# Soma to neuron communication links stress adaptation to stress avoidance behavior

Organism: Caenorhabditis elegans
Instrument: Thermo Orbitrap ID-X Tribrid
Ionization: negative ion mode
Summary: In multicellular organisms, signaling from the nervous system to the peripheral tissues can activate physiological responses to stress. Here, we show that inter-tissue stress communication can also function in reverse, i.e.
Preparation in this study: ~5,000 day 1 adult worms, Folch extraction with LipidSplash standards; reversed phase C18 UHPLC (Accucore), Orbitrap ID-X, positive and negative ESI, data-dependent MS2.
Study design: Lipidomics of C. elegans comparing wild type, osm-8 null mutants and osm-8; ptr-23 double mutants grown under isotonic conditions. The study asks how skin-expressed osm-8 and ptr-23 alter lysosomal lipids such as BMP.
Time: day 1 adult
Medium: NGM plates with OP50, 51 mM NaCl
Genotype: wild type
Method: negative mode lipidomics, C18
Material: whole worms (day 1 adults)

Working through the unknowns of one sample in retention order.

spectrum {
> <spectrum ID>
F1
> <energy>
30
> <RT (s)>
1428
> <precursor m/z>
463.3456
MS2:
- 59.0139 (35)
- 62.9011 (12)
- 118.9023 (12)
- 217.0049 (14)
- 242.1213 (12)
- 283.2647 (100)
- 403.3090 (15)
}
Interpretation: Ranked ion formulas (unconfirmed): C25H51O5S-, score 0.27. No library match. The spectrum may be mixed.

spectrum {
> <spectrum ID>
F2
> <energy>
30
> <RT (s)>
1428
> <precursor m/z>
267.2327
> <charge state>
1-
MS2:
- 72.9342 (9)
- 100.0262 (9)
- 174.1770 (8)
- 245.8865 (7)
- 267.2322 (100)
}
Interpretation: Tentative composition C17H31O2-. A better scan would help confirm this.

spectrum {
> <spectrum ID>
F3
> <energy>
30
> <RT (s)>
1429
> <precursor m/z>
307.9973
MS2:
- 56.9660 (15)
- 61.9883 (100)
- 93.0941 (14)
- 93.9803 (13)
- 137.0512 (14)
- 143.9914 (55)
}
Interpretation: Probably not a sample metabolite as such: salt cluster ion, C6H9NO9Na3-. (p = 0.95)

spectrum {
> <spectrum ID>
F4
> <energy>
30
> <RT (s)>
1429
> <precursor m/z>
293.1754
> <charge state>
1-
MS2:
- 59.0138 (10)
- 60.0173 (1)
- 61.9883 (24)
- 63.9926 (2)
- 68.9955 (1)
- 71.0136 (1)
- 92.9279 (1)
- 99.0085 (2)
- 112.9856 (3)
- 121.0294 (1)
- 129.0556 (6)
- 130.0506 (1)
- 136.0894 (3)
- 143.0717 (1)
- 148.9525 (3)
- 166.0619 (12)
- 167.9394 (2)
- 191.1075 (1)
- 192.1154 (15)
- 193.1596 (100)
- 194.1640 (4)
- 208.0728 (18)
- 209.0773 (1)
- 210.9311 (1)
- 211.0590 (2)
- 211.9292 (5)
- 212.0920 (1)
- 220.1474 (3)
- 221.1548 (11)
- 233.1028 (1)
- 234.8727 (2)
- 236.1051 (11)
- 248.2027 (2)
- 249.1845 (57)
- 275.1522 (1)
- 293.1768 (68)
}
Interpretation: Ion formula C17H25O4-; adduct and structure open. A better scan would help confirm this. (p = 0.98).
Peak assignments: 293.1768 C17H25O4- (precursor) | 236.1051 C13H16O4-• | 221.1548 C14H21O2- (C3H4O2 lost) | 193.1596 C13H21O- | 192.1154 C12H16O2-• | 129.0556 C6H9O3- | 59.0138 C2H3O2-

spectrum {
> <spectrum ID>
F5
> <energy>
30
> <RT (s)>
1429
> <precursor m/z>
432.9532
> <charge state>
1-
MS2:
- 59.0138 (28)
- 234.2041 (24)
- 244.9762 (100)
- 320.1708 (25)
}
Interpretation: Likely inorganic or metal-containing ion. A better scan would help confirm this. (p = 0.78)

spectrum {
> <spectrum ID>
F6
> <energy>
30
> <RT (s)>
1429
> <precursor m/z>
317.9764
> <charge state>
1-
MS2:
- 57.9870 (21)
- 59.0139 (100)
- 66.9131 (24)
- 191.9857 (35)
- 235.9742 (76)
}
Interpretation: Probably not a sample metabolite as such: salt cluster ion, C6H11NO8PNaK-. A better scan would help confirm this. (p = 0.93)

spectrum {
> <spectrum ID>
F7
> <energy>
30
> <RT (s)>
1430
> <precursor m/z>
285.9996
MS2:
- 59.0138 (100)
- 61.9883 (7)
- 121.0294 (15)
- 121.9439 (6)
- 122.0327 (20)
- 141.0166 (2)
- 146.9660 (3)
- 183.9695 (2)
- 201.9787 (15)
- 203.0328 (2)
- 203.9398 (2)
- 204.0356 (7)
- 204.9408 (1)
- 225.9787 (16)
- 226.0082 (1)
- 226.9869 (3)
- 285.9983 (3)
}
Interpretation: Mass differences fit C2H4O2 to 225.9787. Ranked ion formulas (unconfirmed): C6H10ClN3O6P-, score 0.23; C7H10Cl2N3O5-, score 0.21. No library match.

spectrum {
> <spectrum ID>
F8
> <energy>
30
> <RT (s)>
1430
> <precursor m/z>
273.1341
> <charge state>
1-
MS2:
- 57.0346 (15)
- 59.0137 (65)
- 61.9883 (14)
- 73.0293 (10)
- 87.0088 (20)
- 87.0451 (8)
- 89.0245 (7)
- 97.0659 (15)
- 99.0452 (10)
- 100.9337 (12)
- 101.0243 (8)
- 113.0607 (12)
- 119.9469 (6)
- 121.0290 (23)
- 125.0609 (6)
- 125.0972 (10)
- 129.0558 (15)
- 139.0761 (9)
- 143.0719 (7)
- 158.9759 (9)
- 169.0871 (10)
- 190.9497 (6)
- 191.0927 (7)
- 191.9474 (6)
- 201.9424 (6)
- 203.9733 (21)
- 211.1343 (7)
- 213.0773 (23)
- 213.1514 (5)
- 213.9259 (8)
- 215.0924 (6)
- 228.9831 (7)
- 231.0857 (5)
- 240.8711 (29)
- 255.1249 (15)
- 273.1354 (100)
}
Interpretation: Tentative composition C13H21O6-. (p = 0.75).
Peak assignments: 273.1354 C13H21O6- (precursor) | 215.0924 C10H15O5- (C3H6O lost) | 213.0773 C10H13O5- (C3H8O lost) | 211.1343 C12H19O3- (CH2O3 lost) | 191.0927 C8H15O5- (C5H6O lost) | 169.0871 C9H13O3- | 143.0719 C7H11O3- | 139.0761 C8H11O2- | 129.0558 C6H9O3- | 125.0972 C8H13O- | 125.0609 C7H9O2- | 121.0290 C7H5O2- | 113.0607 C6H9O2- | 101.0243 C4H5O3- | 99.0452 C5H7O2- | 97.0659 C6H9O- | 89.0245 C3H5O3- | 87.0451 C4H7O2- | 87.0088 C3H3O3- | 73.0293 C3H5O2- | 59.0137 C2H3O2- | 57.0346 C3H5O-

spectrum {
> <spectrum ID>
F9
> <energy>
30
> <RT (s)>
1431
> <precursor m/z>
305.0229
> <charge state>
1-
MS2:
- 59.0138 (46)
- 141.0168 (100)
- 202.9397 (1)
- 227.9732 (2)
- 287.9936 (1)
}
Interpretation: Probably not a sample metabolite as such: salt cluster ion, C8H12O8Na3-. (p = 0.97)

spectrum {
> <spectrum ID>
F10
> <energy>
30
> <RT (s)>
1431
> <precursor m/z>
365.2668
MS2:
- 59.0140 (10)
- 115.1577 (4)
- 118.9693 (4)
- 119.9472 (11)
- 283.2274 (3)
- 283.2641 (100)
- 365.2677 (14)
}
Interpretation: Tentative composition C20H38NaO4-. This ion alone may not settle the call. (p = 0.82).
Peak assignments: 365.2677 C20H38NaO4- (precursor) | 283.2641 C18H35O2- (C2H3NaO2 lost) | 59.0140 C2H3O2-

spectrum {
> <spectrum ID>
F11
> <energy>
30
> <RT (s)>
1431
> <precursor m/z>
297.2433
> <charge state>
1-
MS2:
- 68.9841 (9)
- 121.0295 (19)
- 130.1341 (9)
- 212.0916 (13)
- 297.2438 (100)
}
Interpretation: Ion formula C18H33O3-; adduct and structure open. A better scan would help confirm this. The spectrum may be mixed.

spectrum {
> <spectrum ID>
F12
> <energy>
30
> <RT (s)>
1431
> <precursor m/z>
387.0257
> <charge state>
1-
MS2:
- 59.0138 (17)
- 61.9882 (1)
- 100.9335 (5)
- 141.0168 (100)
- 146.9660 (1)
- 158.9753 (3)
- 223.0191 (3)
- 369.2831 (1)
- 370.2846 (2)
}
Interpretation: Probably not a sample metabolite as such: salt cluster ion, C10H15O10Na4-. (p = 0.86)

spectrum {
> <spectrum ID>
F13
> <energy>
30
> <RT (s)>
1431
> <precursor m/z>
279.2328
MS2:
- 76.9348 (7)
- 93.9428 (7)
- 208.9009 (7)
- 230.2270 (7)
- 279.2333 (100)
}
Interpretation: Ion formula C18H31O2-; adduct and structure open. A better scan would help confirm this.

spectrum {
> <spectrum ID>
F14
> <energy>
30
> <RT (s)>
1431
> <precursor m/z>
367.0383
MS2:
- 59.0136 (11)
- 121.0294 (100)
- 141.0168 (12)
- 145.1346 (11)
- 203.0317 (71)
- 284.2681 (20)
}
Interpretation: Formula: undetermined. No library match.

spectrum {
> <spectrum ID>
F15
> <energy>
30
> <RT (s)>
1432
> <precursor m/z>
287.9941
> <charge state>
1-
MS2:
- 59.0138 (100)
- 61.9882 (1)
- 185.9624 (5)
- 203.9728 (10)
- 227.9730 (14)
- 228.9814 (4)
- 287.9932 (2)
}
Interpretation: Mass differences fit C2H4O2 to 227.9730. Ranked ion formulas (unconfirmed): C8H8N3O5P2-, score 0.68; C6H11NO8PS-, score 0.23. The first would be C8H9N3O5P2 as [M-H]-. If C8H8N3O5P2-: main product ions: 227.9730 C6H4N3O3P2-, 203.9728 C4H4N3O3P2-, 59.0138 C2H3O2-. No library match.

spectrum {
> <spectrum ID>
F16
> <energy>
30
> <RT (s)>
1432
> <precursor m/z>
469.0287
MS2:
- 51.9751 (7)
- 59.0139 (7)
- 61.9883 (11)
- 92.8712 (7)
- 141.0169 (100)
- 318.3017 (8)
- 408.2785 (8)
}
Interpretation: Probably not a sample metabolite as such: salt cluster ion, C12H18O12Na5-. A better scan would help confirm this. (p = 0.90)
